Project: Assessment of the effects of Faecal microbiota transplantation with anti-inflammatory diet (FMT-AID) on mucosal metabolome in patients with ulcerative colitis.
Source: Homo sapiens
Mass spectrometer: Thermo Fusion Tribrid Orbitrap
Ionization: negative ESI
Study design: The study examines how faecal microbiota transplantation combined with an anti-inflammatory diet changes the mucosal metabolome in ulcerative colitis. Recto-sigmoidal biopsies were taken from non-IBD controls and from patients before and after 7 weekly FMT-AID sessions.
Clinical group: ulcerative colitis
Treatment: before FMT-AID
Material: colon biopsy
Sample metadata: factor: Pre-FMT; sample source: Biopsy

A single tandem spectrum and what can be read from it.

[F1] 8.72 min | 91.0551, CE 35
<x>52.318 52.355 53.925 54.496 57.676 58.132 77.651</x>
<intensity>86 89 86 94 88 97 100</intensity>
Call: Ion formula C7H7-; adduct and structure open. Possibly formed in the source. Some main peaks are unassigned, so the spectrum may be mixed. The spectrum may be mixed.
